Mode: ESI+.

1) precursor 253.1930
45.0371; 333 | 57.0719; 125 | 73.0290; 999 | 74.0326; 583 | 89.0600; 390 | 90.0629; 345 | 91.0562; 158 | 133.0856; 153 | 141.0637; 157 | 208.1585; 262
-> Small ions: 89.0600 C4H9O2+, 73.0290 C3H5O2+. Formula: undetermined. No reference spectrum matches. Retention 13.4 min.

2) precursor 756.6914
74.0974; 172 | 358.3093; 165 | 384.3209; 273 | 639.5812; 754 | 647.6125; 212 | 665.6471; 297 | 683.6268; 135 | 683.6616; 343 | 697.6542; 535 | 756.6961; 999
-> Small ions: 74.0974 C4H12N+. Formula: undetermined. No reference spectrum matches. Retention 13.8 min.

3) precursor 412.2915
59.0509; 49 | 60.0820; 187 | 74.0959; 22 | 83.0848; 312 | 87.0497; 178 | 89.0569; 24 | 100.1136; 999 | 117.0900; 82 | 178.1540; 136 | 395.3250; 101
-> Small ions: 83.0848 C6H11+, 60.0820 C3H10N+. Formula: undetermined. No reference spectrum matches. Retention 12.7 min.

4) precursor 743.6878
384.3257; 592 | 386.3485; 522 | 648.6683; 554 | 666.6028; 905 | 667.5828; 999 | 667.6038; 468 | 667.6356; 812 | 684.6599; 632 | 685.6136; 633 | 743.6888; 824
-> Ranked ion formulas (unconfirmed): C44H91N2O6+ 0.25. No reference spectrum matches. Retention 13.4 min.

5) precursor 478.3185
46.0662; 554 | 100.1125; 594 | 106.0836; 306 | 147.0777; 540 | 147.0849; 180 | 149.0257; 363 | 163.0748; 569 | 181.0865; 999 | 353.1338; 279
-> Small ions: 100.1125 C6H14N+, 46.0662 C2H8N+. Formula: undetermined. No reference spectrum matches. Retention 13.1 min.

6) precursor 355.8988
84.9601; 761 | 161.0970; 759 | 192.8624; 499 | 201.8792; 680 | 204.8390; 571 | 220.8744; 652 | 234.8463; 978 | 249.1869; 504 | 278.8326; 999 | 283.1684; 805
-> Formula: undetermined. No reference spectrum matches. Retention 14.4 min.

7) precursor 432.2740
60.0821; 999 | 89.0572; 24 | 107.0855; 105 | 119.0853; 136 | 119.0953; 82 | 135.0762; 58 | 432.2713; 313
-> The ion is C25H38NO5+. This ion alone may not settle the call. Retention 13.3 min.

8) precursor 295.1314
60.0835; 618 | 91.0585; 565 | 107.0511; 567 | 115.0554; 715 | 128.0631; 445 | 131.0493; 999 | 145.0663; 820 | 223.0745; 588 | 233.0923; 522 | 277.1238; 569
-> Small ions: 115.0554 C9H7+. Formula: undetermined. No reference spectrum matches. Retention 13.5 min.

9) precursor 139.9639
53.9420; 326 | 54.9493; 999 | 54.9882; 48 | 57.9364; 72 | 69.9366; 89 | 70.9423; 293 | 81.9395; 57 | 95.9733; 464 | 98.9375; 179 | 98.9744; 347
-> Likely inorganic or metal-containing ion. Confidence 0.80. Retention 14.2 min.

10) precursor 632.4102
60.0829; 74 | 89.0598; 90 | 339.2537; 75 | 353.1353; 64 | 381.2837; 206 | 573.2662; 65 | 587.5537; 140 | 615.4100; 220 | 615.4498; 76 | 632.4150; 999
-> Small ions: 89.0598 C4H9O2+. Formula: undetermined. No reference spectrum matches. Retention 13.8 min.

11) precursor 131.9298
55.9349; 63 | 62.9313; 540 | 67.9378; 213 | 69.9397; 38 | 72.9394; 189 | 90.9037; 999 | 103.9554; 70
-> Likely inorganic or metal-containing ion. Confidence 0.80. Retention 14.3 min.

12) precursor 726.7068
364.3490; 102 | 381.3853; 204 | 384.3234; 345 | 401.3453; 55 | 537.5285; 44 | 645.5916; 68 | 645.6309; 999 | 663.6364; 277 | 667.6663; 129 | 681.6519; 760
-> Losses from the precursor: C2H7N to 681.6519. Ranked ion formulas (unconfirmed): C49H92NO2+ 0.23. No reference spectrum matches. Retention 13.3 min.

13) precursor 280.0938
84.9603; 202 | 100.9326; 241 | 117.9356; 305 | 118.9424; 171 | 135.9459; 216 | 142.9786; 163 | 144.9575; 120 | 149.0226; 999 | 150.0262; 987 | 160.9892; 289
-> Formula: undetermined. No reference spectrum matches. Retention 14.3 min.

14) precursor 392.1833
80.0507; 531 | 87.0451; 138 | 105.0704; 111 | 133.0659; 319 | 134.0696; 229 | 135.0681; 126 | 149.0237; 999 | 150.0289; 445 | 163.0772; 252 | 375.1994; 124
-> Small ions: 105.0704 C8H9+, 87.0451 C4H7O2+, 80.0507 C5H6N+. Formula: undetermined. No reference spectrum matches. Retention 14.1 min.

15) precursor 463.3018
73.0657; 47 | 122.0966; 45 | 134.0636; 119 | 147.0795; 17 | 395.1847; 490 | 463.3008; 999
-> Best ion formula, uncertain: C25H44NaO6+. This ion alone may not settle the call. Retention 13.3 min.

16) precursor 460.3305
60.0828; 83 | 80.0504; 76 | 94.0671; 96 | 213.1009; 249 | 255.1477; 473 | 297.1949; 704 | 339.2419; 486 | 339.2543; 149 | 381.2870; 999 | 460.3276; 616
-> Small ions: 80.0504 C5H6N+. Formula: undetermined. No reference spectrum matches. Retention 13.2 min.

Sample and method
Source given for the study: unidentified soil organisms
Acquired on: TripleTOF 5600
Study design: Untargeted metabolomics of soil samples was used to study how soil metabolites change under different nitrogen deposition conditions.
This injection: material: soil; method: positive mode, TripleTOF 5600
Study: Nitrogen deposition soil samples
MassIVE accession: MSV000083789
